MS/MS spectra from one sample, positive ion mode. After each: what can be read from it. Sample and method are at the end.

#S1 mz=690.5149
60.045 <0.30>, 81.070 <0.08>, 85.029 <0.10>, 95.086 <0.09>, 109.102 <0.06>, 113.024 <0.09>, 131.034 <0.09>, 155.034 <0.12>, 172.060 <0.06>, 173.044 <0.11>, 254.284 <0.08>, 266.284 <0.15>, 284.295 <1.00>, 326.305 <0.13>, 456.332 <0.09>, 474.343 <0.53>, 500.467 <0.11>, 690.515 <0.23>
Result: Low-mass fragments fit 131.034 C5H7O4+, 113.024 C5H5O3+, 109.102 C8H13+, 95.086 C7H11+, 85.029 C4H5O2+, 81.070 C6H9+. Formula: undetermined. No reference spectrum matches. Retention time: 629 s.

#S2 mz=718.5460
60.045 <0.07> "C2H6NO+", 67.055 <0.02>, 69.071 <0.02>, 81.070 <0.04> "C6H9+", 83.086 <0.03>, 95.086 <0.06> "C7H11+", 97.102 <0.02>, 109.102 <0.03>, 111.117 <0.02>, 155.034 <0.02>, 244.227 <0.10> "C14H30NO2+", 254.284 <0.03>, 266.284 <0.19> "C18H36N+", 284.295 <0.23> "C18H38NO+", 302.305 <0.02>, 492.478 <0.08> "C32H62NO2+", 510.488 <1.00> "C32H64NO3+", 528.499 <0.39> "C32H66NO4+"
Result: Likely formula C39H75NO10 ([M+H]+, ion C39H76NO10+). Retention time: 629 s.
Possible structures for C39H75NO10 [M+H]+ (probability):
- 0.16 CCCCCCCCCCCCCCCC(O)C(COC1OC(C(=O)OC)C(O)C(O)C1O)NC(=O)C(O)CCCCCCCCCCCC
- 0.84 something else

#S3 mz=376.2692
81.070 <0.18> "C6H9+", 83.086 <0.24> "C6H11+", 95.086 <0.26> "C7H11+", 97.102 <0.40> "C7H13+", 115.076 <0.19> "C6H11O2+", 125.096 <0.77> "C8H13O+", 129.055 <0.16> "C6H9O3+", 149.132 <0.16> "C11H17+", 157.122 <0.36> "C9H17O2+", 165.091 <0.18> "C10H13O2+", 185.117 <0.27> "C10H17O3+", 189.112 <0.18> "C9H17O4+", 203.128 <1.00> "C10H19O4+", 216.796 <0.36>, 216.810 <0.15>, 231.159 <0.22> "C12H23O4+", 245.175 <0.49> "C13H25O4+", 335.218 <0.17>
Result: Likely formula C19H34O6 ([M+NH4]+, ion C19H38NO6+). Retention time: 630 s.

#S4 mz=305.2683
57.071 <0.26> "C4H9+", 71.086 <0.23> "C5H11+", 81.070 <0.02>, 83.086 <0.02>, 85.102 <0.20> "C6H13+", 89.060 <1.00>, 95.086 <0.03>, 97.102 <0.02>, 99.117 <0.02>, 107.071 <0.06> "C4H11O3+", 109.102 <0.02>, 121.101 <0.02>, 130.086 <0.08>, 133.086 <0.19>, 151.096 <0.45> "C6H15O4+", 245.190 <0.02>, 273.185 <0.08>, 301.689 <0.02>
Result: [M+H]+ of C17H36O4; a weak lead is 2-[2-(2-undecoxyethoxy)ethoxy]ethanol, CCCCCCCCCCCOCCOCCOCCO or something close to it. Retention time: 631 s.
Possible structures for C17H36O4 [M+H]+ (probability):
- 0.70 2-[2-(2-undecoxyethoxy)ethoxy]ethanol, CCCCCCCCCCCOCCOCCOCCO
- 0.04 2-[2-[2-(2-methyldecoxy)ethoxy]ethoxy]ethanol, CCCCCCCCC(C)COCCOCCOCCO
- 0.26 something else

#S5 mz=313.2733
55.055 <0.02> "C4H7+", 57.034 <0.06> "C3H5O+", 57.071 <0.22> "C4H9+", 67.055 <0.05> "C5H7+", 69.071 <0.06> "C5H9+", 71.086 <0.21> "C5H11+", 81.071 <0.09> "C6H9+", 83.086 <0.09> "C6H11+", 85.102 <0.15> "C6H13+", 95.086 <0.14> "C7H11+", 97.102 <0.05> "C7H13+", 109.102 <0.08> "C8H13+", 123.117 <0.03> "C9H15+", 239.237 <0.03> "C16H31O+ (C3H6O2 lost)", 257.248 <0.03> "C16H33O2+ (C3H4O lost)", 263.201 <0.03>, 277.216 <0.05>, 313.273 <1.00> "precursor"
Result: Tentatively the lipid MG 16:0 (C19H38O4, [M+H-H2O]+). Retention time: 633 s.

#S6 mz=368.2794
67.055 <0.08> "C5H7+", 69.070 <0.06> "C5H9+", 107.086 <0.07> "C8H11+", 125.097 <0.08> "C8H13O+", 135.080 <0.06> "C9H11O+", 165.091 <0.13> "C10H13O2+", 171.102 <0.10> "C9H15O3+", 193.122 <0.11> "C12H17O2+", 203.128 <0.17> "C10H19O4+", 215.264 <0.39>, 245.190 <0.09>, 268.133 <0.05>, 280.134 <0.07>, 290.190 <0.06>, 291.195 <0.97> "C18H27O3+ (C3H11NO lost)", 308.201 <0.12>, 323.222 <0.34> "C19H31O4+ (C2H7N lost)", 350.211 <1.00>
Result: Likely formula C21H34O4 ([M+NH4]+, ion C21H38NO4+). Retention time: 636 s.

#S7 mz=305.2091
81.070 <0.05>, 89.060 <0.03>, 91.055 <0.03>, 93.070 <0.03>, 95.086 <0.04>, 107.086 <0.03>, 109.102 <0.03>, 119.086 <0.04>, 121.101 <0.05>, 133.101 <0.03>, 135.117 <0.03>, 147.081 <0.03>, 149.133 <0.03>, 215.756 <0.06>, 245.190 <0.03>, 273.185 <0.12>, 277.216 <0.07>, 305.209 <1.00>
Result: Losses from the precursor: C2H4O2 to 245.190. Low-mass fragments fit 149.133 C11H17+, 135.117 C10H15+, 121.101 C9H13+, 109.102 C8H13+, 107.086 C8H11+, 95.086 C7H11+, 93.070 C7H9+, 91.055 C7H7+, 89.060 C4H9O2+, 81.070 C6H9+. Commonly read as 91.055 (benzyl or tropylium), 89.060 (polyethylene glycol unit), though other structures fit. Formula: undetermined. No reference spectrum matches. Retention time: 637 s.

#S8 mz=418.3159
57.071 <0.35> "C4H9+", 69.071 <0.41> "C5H9+", 83.086 <1.00> "C6H11+", 95.086 <0.52> "C7H11+", 97.102 <0.50> "C7H13+", 109.101 <0.57> "C8H13+", 115.039 <0.67> "C5H7O3+", 121.101 <0.34> "C9H13+", 135.117 <0.46> "C10H15+", 209.190 <0.33> "C14H25O+", 241.216 <0.34> "C15H29O2+", 245.138 <0.89> "C12H21O5+", 291.232 <0.42> "C19H31O2+", 301.691 <0.56>, 355.283 <0.34>, 377.230 <0.67>, 377.266 <0.39>, 383.278 <0.56>
Result: Likely formula C22H40O6 ([M+NH4]+, ion C22H44NO6+). Retention time: 639 s.

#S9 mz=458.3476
95.086 <0.26> "C7H11+", 107.086 <0.15> "C8H11+", 109.102 <0.26> "C8H13+", 121.101 <0.14> "C9H13+", 135.117 <0.15> "C10H15+", 149.133 <0.18> "C11H17+", 191.179 <0.20> "C14H23+", 205.195 <0.14> "C15H25+", 222.040 <0.25>, 236.055 <0.85>, 331.263 <0.31> "C22H35O2+", 341.247 <0.14>, 359.258 <0.49> "C23H35O3+ (C2H13NO3 lost)", 377.268 <0.89> "C23H37O4+ (C2H11NO2 lost)", 380.222 <0.15>, 391.284 <0.46> "C24H39O4+ (CH9NO2 lost)", 409.294 <0.28>, 440.243 <1.00>
Result: Likely formula C25H44O6 ([M+NH4]+, ion C25H48NO6+). Retention time: 642 s.

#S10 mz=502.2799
69.071 <0.06> "C5H9+", 71.086 <0.06> "C5H11+", 73.066 <0.09> "C4H9O+", 81.071 <0.07> "C6H9+", 83.086 <0.09> "C6H11+", 89.060 <0.05>, 95.086 <0.16> "C7H11+", 109.065 <0.05> "C7H9O+", 109.102 <0.12> "C8H13+", 121.065 <0.05> "C8H9O+", 121.102 <0.09> "C9H13+", 123.117 <0.05> "C9H15+", 135.117 <0.08> "C10H15+", 165.092 <0.06> "C10H13O2+", 215.270 <0.10>, 301.696 <0.13>, 470.255 <0.09> "C27H36NO6+ (CH4O lost)", 502.283 <1.00> "precursor"
Result: Tentative composition C28H40NO7+. This scan alone may not settle the call. Retention time: 642 s.

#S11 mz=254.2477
57.071 <0.13> "C4H9+", 69.071 <0.19> "C5H9+", 81.071 <0.10> "C6H9+", 83.086 <0.24> "C6H11+", 95.086 <0.14> "C7H11+", 97.102 <0.17> "C7H13+", 100.076 <0.10> "C5H10NO+", 109.102 <0.08> "C8H13+", 114.092 <0.10> "C6H12NO+", 121.101 <0.08> "C9H13+", 135.117 <0.09> "C10H15+", 149.133 <0.10>, 163.148 <0.07>, 198.081 <0.16>, 219.211 <0.28> "C16H27+ (H2O + NH3 lost)", 220.973 <0.09>, 237.221 <0.22> "C16H29O+ (NH3 lost)", 254.248 <1.00> "precursor"
Result: Ion formula C16H32NO+; adduct and structure open. Retention time: 645 s.

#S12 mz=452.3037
69.071 <0.30> "C5H9+", 81.071 <0.27> "C6H9+", 83.086 <0.23> "C6H11+", 95.086 <0.33> "C7H11+", 97.102 <0.26> "C7H13+", 109.102 <0.25> "C8H13+", 119.016 <0.25> "C4H7O2S+", 121.101 <0.19> "C9H13+", 123.117 <0.18> "C9H15+", 133.101 <0.22> "C10H13+", 147.117 <0.21> "C11H15+", 161.133 <0.19> "C12H17+", 217.195 <0.88> "C16H25+", 220.993 <0.18>, 235.206 <1.00> "C16H27O+", 267.232 <0.43> "C17H31O2+", 271.227 <0.54> "C16H31O3+", 403.251 <0.68> "C21H39O5S+ (CH7NO lost)"
Result: Likely formula C22H42O6S ([M+NH4]+, ion C22H46NO6S+). Retention time: 647 s.

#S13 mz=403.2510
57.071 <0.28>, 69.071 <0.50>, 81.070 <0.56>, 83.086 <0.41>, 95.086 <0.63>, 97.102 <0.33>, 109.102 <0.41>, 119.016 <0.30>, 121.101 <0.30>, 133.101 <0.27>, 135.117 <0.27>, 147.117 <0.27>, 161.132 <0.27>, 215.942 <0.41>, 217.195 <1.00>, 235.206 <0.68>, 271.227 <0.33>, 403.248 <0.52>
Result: Low-mass fragments fit 161.132 C12H17+, 147.117 C11H15+, 135.117 C10H15+, 133.101 C10H13+, 121.101 C9H13+, 109.102 C8H13+, 97.102 C7H13+, 95.086 C7H11+, 83.086 C6H11+, 81.070 C6H9+. Ranked ion formulas (unconfirmed): C21H39O5S+ 0.24; C24H36ClN2O+ 0.09. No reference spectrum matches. Retention time: 648 s.

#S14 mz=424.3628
57.071 <0.23> "C4H9+", 71.086 <0.27> "C5H11+", 73.065 <0.04>, 85.102 <0.20> "C6H13+", 89.060 <1.00>, 97.102 <0.03>, 99.117 <0.04>, 130.086 <0.04>, 133.086 <0.52>, 151.096 <0.04>, 169.195 <0.03>, 177.112 <0.12>, 195.123 <0.03>, 214.948 <0.12>, 239.149 <0.23> "C10H23O6+", 257.247 <0.08>, 301.273 <0.03>, 407.336 <0.67> "C22H47O6+ (NH3 lost)"
Result: Likely Laureth-5, CCCCCCCCCCCCOCCOCCOCCOCCOCCO or a close isomer (C22H46O6, [M+NH4]+). Class: Organooxygen compounds. Retention time: 651 s.
Possible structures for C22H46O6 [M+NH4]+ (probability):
- 0.74 Laureth-5, CCCCCCCCCCCCOCCOCCOCCOCCOCCO
- 0.26 something else

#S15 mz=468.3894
57.071 <0.24> "C4H9+", 71.086 <0.24> "C5H11+", 73.065 <0.04>, 85.102 <0.17> "C6H13+", 89.060 <1.00>, 97.102 <0.04>, 99.117 <0.04>, 111.117 <0.03>, 130.086 <0.05>, 133.086 <0.60>, 169.195 <0.03>, 177.112 <0.19>, 213.221 <0.02>, 257.247 <0.12> "C16H33O2+", 283.175 <0.23> "C12H27O7+", 301.274 <0.03>, 301.695 <0.03>, 451.363 <0.45> "C24H51O7+ (NH3 lost)"
Result: [M+NH4]+ of C24H50O7; a weak lead is Hexaethylene glycol monododecyl ether, CCCCCCCCCCCCOCCOCCOCCOCCOCCOCCO or something close to it. Retention time: 651 s.
Possible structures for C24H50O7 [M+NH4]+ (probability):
- 0.57 Hexaethylene glycol monododecyl ether, CCCCCCCCCCCCOCCOCCOCCOCCOCCOCCO
- 0.43 something else

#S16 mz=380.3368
57.071 <0.24> "C4H9+", 69.071 <0.02>, 71.086 <0.24> "C5H11+", 73.065 <0.03>, 85.102 <0.19> "C6H13+", 89.060 <1.00>, 97.102 <0.03>, 99.117 <0.03>, 107.071 <0.07> "C4H11O3+", 113.133 <0.02>, 130.086 <0.09>, 133.086 <0.39>, 151.096 <0.05> "C6H15O4+", 177.112 <0.11>, 195.123 <0.38> "C8H19O5+", 257.247 <0.05>, 363.310 <0.73> "C20H43O5+ (NH3 lost)", 380.331 <0.03>
Result: Likely 3,6,9,12-Tetraoxatetracosan-1-ol, CCCCCCCCCCCCOCCOCCOCCOCCO or a close isomer (C20H42O5, [M+NH4]+). Retention time: 651 s.
Possible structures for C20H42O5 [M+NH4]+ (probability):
- 0.81 3,6,9,12-Tetraoxatetracosan-1-ol, CCCCCCCCCCCCOCCOCCOCCOCCO
- 0.06 2-[2-[2-[2-(3-methylundecoxy)ethoxy]ethoxy]ethoxy]ethanol, CCCCCCCCC(C)CCOCCOCCOCCOCCO
- 0.13 something else

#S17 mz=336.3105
57.071 <0.26> "C4H9+", 69.071 <0.01>, 71.086 <0.28> "C5H11+", 73.065 <0.02>, 83.086 <0.02>, 85.102 <0.20> "C6H13+", 89.060 <1.00>, 97.102 <0.02>, 99.117 <0.02>, 107.071 <0.06> "C4H11O3+", 111.117 <0.02>, 113.133 <0.02>, 130.086 <0.09>, 133.086 <0.27>, 151.096 <0.66> "C6H15O4+", 169.195 <0.01>, 257.247 <0.03>, 319.284 <0.40> "C18H39O4+ (NH3 lost)"
Result: Likely Triethylene Glycol Monododecyl Ether, CCCCCCCCCCCCOCCOCCOCCO or a close isomer (C18H38O4, [M+NH4]+). Retention time: 652 s.
Possible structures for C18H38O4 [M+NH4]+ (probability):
- 0.71 Triethylene Glycol Monododecyl Ether, CCCCCCCCCCCCOCCOCCOCCO
- 0.06 2-[2-[2-(10-methylundecoxy)ethoxy]ethoxy]ethanol, CC(C)CCCCCCCCCOCCOCCOCCO
- 0.05 2-[2-[2-(3-methylundecoxy)ethoxy]ethoxy]ethanol, CCCCCCCCC(C)CCOCCOCCOCCO
- 0.04 2-[2-[2-(9-methylundecoxy)ethoxy]ethoxy]ethanol, CCC(C)CCCCCCCCOCCOCCOCCO
- 0.03 2-[2-[2-(5-methylundecoxy)ethoxy]ethoxy]ethanol, CCCCCCC(C)CCCCOCCOCCOCCO
- 0.11 something else

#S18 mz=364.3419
57.071 <0.28> "C4H9+", 58.074 <0.06>, 71.086 <0.22> "C5H11+", 72.090 <0.06>, 85.102 <0.24> "C6H13+", 89.060 <0.98>, 90.064 <0.13>, 107.071 <0.09> "C4H11O3+", 129.091 <0.15> "C7H13O2+", 130.087 <0.06>, 133.086 <0.33>, 134.089 <0.09>, 151.097 <0.17> "C6H15O4+", 195.123 <0.12>, 196.126 <0.07>, 215.012 <1.00>, 301.696 <0.14>, 319.284 <0.20> "C18H39O4+ (C2H7N lost)"
Result: Tentative composition C20H46NO4+. Retention time: 654 s.

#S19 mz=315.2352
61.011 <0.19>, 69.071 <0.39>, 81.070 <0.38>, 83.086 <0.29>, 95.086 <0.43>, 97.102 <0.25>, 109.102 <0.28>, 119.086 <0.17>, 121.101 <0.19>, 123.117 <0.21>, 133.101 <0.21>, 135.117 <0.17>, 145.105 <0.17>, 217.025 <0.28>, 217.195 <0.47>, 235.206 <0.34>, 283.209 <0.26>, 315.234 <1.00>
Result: Losses from the precursor: CH4O to 283.209. Low-mass fragments fit 123.117 C9H15+, 109.102 C8H13+, 97.102 C7H13+, 95.086 C7H11+, 83.086 C6H11+, 81.070 C6H9+. Formula: undetermined. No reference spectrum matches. Retention time: 655 s.

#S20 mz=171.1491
55.055 <0.01>, 69.071 <0.02>, 72.045 <0.24> "C3H6NO+ (C6H13N lost)", 83.086 <0.07> "C6H11+ (C3H8N2O lost)", 89.071 <0.46> "C3H9N2O+ (C6H10 lost)", 100.113 <0.01>, 111.081 <0.01>, 111.117 <0.01>, 130.123 <0.01>, 130.159 <0.01>, 139.112 <0.01>, 143.086 <0.01>, 156.093 <0.01>, 171.149 <1.00> "precursor"
Result: Likely formula C9H18N2O ([M+H]+, ion C9H19N2O+). Retention time: 657 s.
Possible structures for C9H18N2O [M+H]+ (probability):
- 0.28 3-Cyclohexyl-1,1-dimethylurea, CN(C)C(=O)NC1CCCCC1
- 0.72 something else

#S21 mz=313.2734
57.071 <0.16> "C4H9+", 69.071 <0.65> "C5H9+", 71.086 <0.15> "C5H11+", 81.071 <0.25> "C6H9+", 83.086 <0.48> "C6H11+", 95.086 <0.51> "C7H11+", 97.102 <0.33> "C7H13+", 109.102 <0.72> "C8H13+", 111.117 <0.53> "C8H15+", 123.117 <1.00> "C9H15+", 125.133 <0.16> "C9H17+", 137.133 <0.24> "C10H17+", 149.133 <0.22> "C11H17+", 151.148 <0.35> "C11H19+", 216.222 <0.24>, 245.226 <0.25> "C18H29+ (CH8O3 lost)", 263.237 <0.30> "C18H31O+ (CH6O2 lost)", 313.273 <0.26> "precursor"
Result: Likely formula C19H36O3 ([M+H]+, ion C19H37O3+). Retention time: 657 s.

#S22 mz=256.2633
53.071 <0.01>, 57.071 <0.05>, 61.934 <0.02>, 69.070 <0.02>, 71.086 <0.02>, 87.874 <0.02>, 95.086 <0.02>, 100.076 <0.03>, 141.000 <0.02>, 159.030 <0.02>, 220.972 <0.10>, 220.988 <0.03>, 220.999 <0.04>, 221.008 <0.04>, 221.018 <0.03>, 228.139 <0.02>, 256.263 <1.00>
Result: Tentative composition C16H34NO+. This spectrum alone may not be enough to confirm it. Retention time: 657 s.

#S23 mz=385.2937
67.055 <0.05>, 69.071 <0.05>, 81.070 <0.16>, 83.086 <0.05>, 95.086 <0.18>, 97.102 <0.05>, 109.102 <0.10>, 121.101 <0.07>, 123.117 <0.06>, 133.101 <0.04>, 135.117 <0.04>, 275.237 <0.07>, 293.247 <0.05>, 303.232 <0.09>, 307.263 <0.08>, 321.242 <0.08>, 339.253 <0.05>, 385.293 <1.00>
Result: Losses from the precursor: C2H6O to 339.253. Low-mass fragments fit 135.117 C10H15+, 133.101 C10H13+, 123.117 C9H15+, 121.101 C9H13+, 109.102 C8H13+, 97.102 C7H13+, 95.086 C7H11+, 83.086 C6H11+, 81.070 C6H9+. Ranked ion formulas (unconfirmed): C22H41O5+ 0.41. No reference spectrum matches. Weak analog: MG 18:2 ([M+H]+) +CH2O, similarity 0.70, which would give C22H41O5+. Retention time: 658 s.

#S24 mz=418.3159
69.071 <0.18> "C5H9+", 83.086 <0.44> "C6H11+", 97.102 <0.25> "C7H13+", 107.086 <0.16> "C8H11+", 111.081 <0.30> "C7H11O+", 125.096 <0.43> "C8H13O+", 143.107 <0.17> "C8H15O2+", 149.133 <0.17> "C11H17+", 163.148 <0.15> "C12H19+", 167.143 <0.15> "C11H19O+", 189.112 <0.73> "C9H17O4+", 203.128 <1.00> "C10H19O4+", 215.006 <0.24>, 215.020 <0.28>, 217.144 <0.14> "C11H21O4+", 245.175 <0.48> "C13H25O4+", 259.190 <0.57> "C14H27O4+", 387.274 <0.33> "C21H39O6+ (CH5N lost)"
Result: Tentative composition C22H44NO6+. Retention time: 660 s.

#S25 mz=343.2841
57.071 <0.22> "C4H9+", 67.055 <0.18> "C5H7+", 69.071 <1.00> "C5H9+", 71.050 <0.15> "C4H7O+", 71.086 <0.21> "C5H11+", 81.071 <0.37> "C6H9+", 95.086 <0.80> "C7H11+", 97.102 <0.25> "C7H13+", 111.117 <0.39> "C8H15+", 123.081 <0.53> "C8H11O+", 125.096 <0.28> "C8H13O+", 141.091 <0.19> "C8H13O2+", 141.127 <0.31> "C9H17O+", 143.143 <0.23> "C9H19O+", 155.107 <0.20> "C9H15O2+", 187.133 <0.38> "C10H19O3+", 203.128 <0.24> "C10H19O4+", 279.232 <0.52> "C18H31O2+ (C2H8O2 lost)"
Result: Likely formula C20H38O4 ([M+H]+, ion C20H39O4+). Retention time: 660 s.

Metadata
Study organism: Synechococcus and Environmental
Instrument: Q-Exactive HF
Study design: An interlaboratory comparison of dissolved organic matter (DOM) samples analysed by LC-MS/MS in one lab. Samples include environmental and Synechococcus-derived DOM extracts, with dilution or mixing series, plus blanks and a QC mix.
Preparation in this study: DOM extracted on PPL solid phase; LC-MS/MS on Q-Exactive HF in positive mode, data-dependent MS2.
Method: Q-Exactive HF, positive mode, MS2
Dataset: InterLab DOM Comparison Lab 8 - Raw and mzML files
